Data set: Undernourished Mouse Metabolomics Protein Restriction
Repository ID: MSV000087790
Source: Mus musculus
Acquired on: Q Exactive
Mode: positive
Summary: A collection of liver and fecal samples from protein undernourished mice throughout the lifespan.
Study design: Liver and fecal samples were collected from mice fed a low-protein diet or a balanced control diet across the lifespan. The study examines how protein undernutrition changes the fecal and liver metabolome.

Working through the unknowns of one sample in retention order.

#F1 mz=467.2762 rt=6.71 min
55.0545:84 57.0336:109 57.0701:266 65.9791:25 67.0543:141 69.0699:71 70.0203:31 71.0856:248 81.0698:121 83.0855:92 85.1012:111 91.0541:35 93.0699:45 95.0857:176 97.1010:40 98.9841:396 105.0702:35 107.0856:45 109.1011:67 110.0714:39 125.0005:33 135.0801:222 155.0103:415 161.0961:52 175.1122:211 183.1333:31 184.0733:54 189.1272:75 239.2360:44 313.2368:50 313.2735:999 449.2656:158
Best ion formula, uncertain: C22H44O8P+.
Peak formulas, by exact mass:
449.2656 C22H42O7P+
313.2735 C19H37O3+
313.2368 C18H33O4+
239.2360 C16H31O+
189.1272 C13H17O+
175.1122 C12H15O+
161.0961 C11H13O+
155.0103 C3H8O5P+
135.0801 C9H11O+
109.1011 C8H13+
107.0856 C8H11+
98.9841 H4O4P+
97.1010 C7H13+
95.0857 C7H11+
93.0699 C7H9+
85.1012 C6H13+
83.0855 C6H11+
81.0698 C6H9+
71.0856 C5H11+
69.0699 C5H9+
67.0543 C5H7+
57.0701 C4H9+
57.0336 C3H5O+
55.0545 C4H7+

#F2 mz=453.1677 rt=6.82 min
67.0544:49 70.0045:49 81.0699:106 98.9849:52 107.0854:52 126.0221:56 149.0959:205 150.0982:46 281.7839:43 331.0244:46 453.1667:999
Best ion formula, uncertain: C24H30KO6+. This scan alone may not settle the call.
Peak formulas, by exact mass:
453.1667 precursor
149.0959 C10H13O+
107.0854 C8H11+
98.9849 C2H4KO2+
81.0699 C6H9+
67.0544 C5H7+

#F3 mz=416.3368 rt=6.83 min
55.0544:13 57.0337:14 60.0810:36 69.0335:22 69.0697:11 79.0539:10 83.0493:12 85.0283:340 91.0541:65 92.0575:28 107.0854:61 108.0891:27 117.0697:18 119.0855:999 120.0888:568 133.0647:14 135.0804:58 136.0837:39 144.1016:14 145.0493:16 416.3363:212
Best ion formula, uncertain: C23H46NO5+. Class: Fatty Acyls. This scan alone may not settle the call.
Peak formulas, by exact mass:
416.3363 precursor
135.0804 C9H11O+
119.0855 C9H11+
107.0854 C8H11+
91.0541 C7H7+
85.0283 C4H5O2+

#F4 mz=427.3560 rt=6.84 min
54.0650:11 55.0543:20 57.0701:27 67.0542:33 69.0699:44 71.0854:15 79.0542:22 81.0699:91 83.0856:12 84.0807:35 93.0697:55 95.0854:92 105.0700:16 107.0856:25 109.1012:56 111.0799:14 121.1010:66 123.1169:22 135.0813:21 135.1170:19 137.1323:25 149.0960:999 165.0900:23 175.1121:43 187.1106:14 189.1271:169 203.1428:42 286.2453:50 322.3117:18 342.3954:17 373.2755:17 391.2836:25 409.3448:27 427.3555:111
Ion C29H47O2+, likely [M+H]+ of C29H46O2; structure open. Class: Prenol lipids.
Peak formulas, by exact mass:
427.3555 precursor
203.1428 C14H19O+
189.1271 C13H17O+
175.1121 C12H15O+
149.0960 C10H13O+
121.1010 C9H13+
109.1012 C8H13+
95.0854 C7H11+
93.0697 C7H9+
81.0699 C6H9+
69.0699 C5H9+
Candidates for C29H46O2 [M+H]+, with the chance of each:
CC(C)=CCCC(C)=CCCC(C)CCCC1(C)CCc2c(C)c(O)c(C)c(C)c2O1 (14%)
CC(=CCCC1(C)CCc2c(C)cc(C)c(C)c2O1)CCC=C(C)CCCC(C)CO (in silico) (9%)
not listed (77%)

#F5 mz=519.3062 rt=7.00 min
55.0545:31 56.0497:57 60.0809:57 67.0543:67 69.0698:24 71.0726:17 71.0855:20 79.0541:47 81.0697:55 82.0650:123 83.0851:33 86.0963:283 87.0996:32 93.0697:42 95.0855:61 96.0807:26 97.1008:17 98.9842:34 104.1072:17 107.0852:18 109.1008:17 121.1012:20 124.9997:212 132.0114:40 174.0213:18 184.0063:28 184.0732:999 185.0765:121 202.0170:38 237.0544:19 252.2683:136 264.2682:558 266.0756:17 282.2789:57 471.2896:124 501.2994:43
Small ions: 95.0855 C7H11+, 86.0963 C5H12N+, 82.0650 C5H8N+, 81.0697 C6H9+, 67.0543 C5H7+, 60.0809 C3H10N+, 56.0497 C3H6N+.

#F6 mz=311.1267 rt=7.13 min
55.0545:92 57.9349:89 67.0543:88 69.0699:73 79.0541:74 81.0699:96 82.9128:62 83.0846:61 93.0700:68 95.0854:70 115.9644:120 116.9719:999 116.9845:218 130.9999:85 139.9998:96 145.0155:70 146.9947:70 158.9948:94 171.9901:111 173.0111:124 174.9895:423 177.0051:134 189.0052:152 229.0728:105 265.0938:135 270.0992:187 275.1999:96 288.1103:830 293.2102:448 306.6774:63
Small ions: 95.0854 C7H11+, 93.0700 C7H9+, 81.0699 C6H9+, 79.0541 C6H7+, 69.0699 C5H9+, 67.0543 C5H7+, 55.0545 C4H7+.

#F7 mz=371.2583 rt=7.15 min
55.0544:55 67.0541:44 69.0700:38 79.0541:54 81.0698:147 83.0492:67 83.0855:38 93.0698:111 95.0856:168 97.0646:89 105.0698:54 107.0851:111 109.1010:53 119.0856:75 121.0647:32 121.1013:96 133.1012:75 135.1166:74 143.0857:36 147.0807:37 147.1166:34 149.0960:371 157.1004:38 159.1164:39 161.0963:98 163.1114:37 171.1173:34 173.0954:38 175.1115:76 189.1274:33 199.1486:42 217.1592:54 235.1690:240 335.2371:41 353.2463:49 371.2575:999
Likely 3-oxochola-4,6-dien-24-oate, CC(CCC(=O)O)C1CCC2C3C=CC4=CC(=O)CCC4(C)C3CCC12C (C24H34O3, [M+H]+). Class: Steroids and steroid derivatives.
Peak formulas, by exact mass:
371.2575 precursor
353.2463 C24H33O2+
335.2371 C24H31O+
235.1690 C15H23O2+
217.1592 C15H21O+
199.1486 C15H19+
189.1274 C13H17O+
175.1115 C12H15O+
173.0954 C12H13O+
171.1173 C13H15+
163.1114 C11H15O+
161.0963 C11H13O+
159.1164 C12H15+
157.1004 C12H13+
149.0960 C10H13O+
147.1166 C11H15+
147.0807 C10H11O+
143.0857 C11H11+
135.1166 C10H15+
133.1012 C10H13+
121.1013 C9H13+
121.0647 C8H9O+
119.0856 C9H11+
109.1010 C8H13+
107.0851 C8H11+
105.0698 C8H9+
97.0646 C6H9O+
95.0856 C7H11+
93.0698 C7H9+
83.0855 C6H11+
83.0492 C5H7O+
81.0698 C6H9+
79.0541 C6H7+
69.0700 C5H9+
67.0541 C5H7+
55.0544 C4H7+
Candidates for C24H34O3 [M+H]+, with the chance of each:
3-oxochola-4,6-dien-24-oate, CC(CCC(=O)O)C1CCC2C3C=CC4=CC(=O)CCC4(C)C3CCC12C (86%)
not listed (14%)

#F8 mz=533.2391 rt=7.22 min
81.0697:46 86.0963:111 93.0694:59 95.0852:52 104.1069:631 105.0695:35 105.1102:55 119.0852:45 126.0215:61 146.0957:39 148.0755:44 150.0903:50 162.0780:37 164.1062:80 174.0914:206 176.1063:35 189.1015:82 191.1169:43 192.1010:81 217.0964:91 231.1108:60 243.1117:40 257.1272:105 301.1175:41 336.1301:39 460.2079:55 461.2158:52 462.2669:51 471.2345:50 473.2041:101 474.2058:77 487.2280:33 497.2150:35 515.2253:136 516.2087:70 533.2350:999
Small ions: 146.0957 C10H12N+, 119.0852 C9H11+, 105.0695 C8H9+, 104.1069 C5H14NO+, 95.0852 C7H11+, 93.0694 C7H9+, 86.0963 C5H12N+, 81.0697 C6H9+.

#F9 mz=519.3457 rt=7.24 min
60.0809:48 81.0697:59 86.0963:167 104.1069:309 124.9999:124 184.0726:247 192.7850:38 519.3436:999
Small ions: 104.1069 C5H14NO+, 86.0963 C5H12N+, 81.0697 C6H9+, 60.0809 C3H10N+.

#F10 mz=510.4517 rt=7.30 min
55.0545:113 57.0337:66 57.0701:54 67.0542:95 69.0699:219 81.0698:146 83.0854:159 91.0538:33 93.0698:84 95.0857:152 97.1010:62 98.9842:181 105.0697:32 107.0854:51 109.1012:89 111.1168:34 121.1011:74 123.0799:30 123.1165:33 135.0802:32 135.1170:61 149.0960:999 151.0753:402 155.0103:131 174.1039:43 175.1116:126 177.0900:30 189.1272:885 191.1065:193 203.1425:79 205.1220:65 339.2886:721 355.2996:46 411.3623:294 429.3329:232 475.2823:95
Ranked ion formulas (unconfirmed): C31H60NO4+ (score 0.80, explains 83%). If C31H60NO4+: fragment formulas: 411.3623 C29H47O+, 339.2886 C21H39O3+, 205.1220 C13H17O2+, 203.1425 C14H19O+, 191.1065 C12H15O2+, 189.1272 C13H17O+, 175.1116 C12H15O+, 151.0753 C9H11O2+, 149.0960 C10H13O+, 135.1170 C10H15+, 121.1011 C9H13+, 109.1012 C8H13+, 107.0854 C8H11+, 97.1010 C7H13+, 95.0857 C7H11+, 93.0698 C7H9+, 83.0854 C6H11+, 81.0698 C6H9+, 69.0699 C5H9+, 67.0542 C5H7+, 57.0701 C4H9+, 57.0337 C3H5O+, 55.0545 C4H7+.

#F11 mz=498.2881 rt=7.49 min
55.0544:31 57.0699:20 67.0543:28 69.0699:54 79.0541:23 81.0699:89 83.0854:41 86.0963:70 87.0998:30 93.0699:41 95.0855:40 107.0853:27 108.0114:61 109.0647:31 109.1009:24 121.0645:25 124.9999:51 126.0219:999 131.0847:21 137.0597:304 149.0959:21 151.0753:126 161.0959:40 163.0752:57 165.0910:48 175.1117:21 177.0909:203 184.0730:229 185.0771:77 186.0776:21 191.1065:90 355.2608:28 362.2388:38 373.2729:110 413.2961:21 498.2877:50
Ion C26H44NO6S+, likely [M+H]+ of C26H43NO6S; structure open.
Peak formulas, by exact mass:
498.2877 precursor
373.2729 C24H37O3+
191.1065 C12H15O2+
184.0730 C9H12O4+•
177.0909 C11H13O2+
165.0910 C10H13O2+
163.0752 C10H11O2+
151.0753 C9H11O2+
137.0597 C8H9O2+
126.0219 C2H8NO3S+
108.0114 C2H6NO2S+
95.0855 C7H11+
93.0699 C7H9+
86.0963 C5H12N+
83.0854 C6H11+
81.0699 C6H9+
69.0699 C5H9+

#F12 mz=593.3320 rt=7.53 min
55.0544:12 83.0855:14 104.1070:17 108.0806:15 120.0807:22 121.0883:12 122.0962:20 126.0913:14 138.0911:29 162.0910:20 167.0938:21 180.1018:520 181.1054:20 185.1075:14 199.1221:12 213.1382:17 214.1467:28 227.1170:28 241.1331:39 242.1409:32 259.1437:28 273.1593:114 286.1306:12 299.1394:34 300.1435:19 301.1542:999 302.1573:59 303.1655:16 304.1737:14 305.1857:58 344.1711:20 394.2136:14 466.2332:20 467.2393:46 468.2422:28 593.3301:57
Ion C33H45N4O6+, likely [M+H]+ of C33H44N4O6; structure open. Class: Tetrapyrroles and derivatives.
Peak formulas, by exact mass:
593.3301 precursor
305.1857 C17H25N2O3+
301.1542 C17H21N2O3+
273.1593 C16H21N2O2+
180.1018 C10H14NO2+
Candidates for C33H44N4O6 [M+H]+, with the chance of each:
Urobilinogen, CCC1=C(C)C(Cc2[nH]c(Cc3[nH]c(CC4NC(=O)C(C)=C4CC)c(C)c3CCC(=O)O)c(CCC(=O)O)c2C)NC1=O (30%)
not listed (70%)

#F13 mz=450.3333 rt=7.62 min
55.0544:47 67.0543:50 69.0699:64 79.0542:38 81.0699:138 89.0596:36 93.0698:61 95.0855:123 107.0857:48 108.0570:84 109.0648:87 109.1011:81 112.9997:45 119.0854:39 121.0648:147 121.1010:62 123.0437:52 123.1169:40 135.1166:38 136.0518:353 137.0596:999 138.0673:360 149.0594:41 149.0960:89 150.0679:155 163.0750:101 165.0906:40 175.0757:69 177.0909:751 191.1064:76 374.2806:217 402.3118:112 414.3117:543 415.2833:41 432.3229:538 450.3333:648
Best ion formula, uncertain: C23H49NO5P+. Another ion of the same compound would help confirm this.
Peak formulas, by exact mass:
450.3333 precursor
432.3229 C23H47NO4P+
414.3117 C23H45NO3P+
402.3118 C22H45NO3P+
374.2806 C20H41NO3P+
191.1064 C12H15O2+
177.0909 C11H13O2+
175.0757 C11H11O2+
163.0750 C10H11O2+
149.0960 C10H13O+
149.0594 C9H9O2+
137.0596 C8H9O2+
123.0437 C7H7O2+
121.1010 C9H13+
121.0648 C8H9O+
112.9997 CH6O4P+
109.1011 C8H13+
109.0648 C7H9O+
107.0857 C8H11+
95.0855 C7H11+
93.0698 C7H9+
81.0699 C6H9+
69.0699 C5H9+
67.0543 C5H7+
55.0544 C4H7+

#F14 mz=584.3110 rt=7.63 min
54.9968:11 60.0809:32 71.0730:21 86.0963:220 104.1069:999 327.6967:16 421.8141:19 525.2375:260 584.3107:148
Neutral losses: C3H9N to 525.2375. Small ions: 104.1069 C5H14NO+, 86.0963 C5H12N+.

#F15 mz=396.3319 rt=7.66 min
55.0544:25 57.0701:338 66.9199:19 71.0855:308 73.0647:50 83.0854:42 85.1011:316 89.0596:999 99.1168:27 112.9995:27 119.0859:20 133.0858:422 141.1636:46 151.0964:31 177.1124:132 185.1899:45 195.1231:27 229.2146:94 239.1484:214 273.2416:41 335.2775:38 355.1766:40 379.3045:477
[M+NH4]+ of C20H42O6; a weak lead is 2-[2-[2-[2-(2-decoxyethoxy)ethoxy]ethoxy]ethoxy]ethanol, CCCCCCCCCCOCCOCCOCCOCCOCCO or something close to it. Class: Organooxygen compounds.
Peak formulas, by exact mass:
379.3045 C20H43O6+
239.1484 C10H23O6+
185.1899 C12H25O+
177.1124 C8H17O4+
141.1636 C10H21+
133.0858 C6H13O3+
89.0596 C4H9O2+
85.1011 C6H13+
83.0854 C6H11+
73.0647 C4H9O+
71.0855 C5H11+
57.0701 C4H9+
Candidates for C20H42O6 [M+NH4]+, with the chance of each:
2-[2-[2-[2-(2-decoxyethoxy)ethoxy]ethoxy]ethoxy]ethanol, CCCCCCCCCCOCCOCCOCCOCCOCCO (53%)
CCCCC(C)CCCCOCCOCCOCCOCCOCCO (6%)
CCCCCCC(C)CCOCCOCCOCCOCCOCCO (5%)
CC(C)CCCCCCCOCCOCCOCCOCCOCCO (4%)
CCCCCC(C)CCCOCCOCCOCCOCCOCCO (4%)
not listed (28%)

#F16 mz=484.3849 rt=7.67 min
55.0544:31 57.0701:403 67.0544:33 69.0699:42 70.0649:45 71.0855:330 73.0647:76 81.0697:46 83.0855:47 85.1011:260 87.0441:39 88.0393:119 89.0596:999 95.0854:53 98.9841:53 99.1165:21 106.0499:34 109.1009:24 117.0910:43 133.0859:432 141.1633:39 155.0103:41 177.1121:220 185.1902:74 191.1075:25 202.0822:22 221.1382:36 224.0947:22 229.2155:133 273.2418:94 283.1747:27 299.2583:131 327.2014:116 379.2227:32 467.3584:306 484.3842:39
[M+NH4]+ of C24H50O8; a weak lead is CCCCCCCCCCOCCOCCOCCOCCOCCOCCOCCO or something close to it. Class: Organooxygen compounds.
Peak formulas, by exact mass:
484.3842 precursor
467.3584 C24H51O8+
327.2014 C14H31O8+
229.2155 C14H29O2+
185.1902 C12H25O+
177.1121 C8H17O4+
133.0859 C6H13O3+
117.0910 C6H13O2+
95.0854 C7H11+
89.0596 C4H9O2+
85.1011 C6H13+
83.0855 C6H11+
81.0697 C6H9+
73.0647 C4H9O+
71.0855 C5H11+
69.0699 C5H9+
57.0701 C4H9+
Candidates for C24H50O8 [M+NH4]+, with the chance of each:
CCCCCCCCCCOCCOCCOCCOCCOCCOCCOCCO (66%)
not listed (34%)
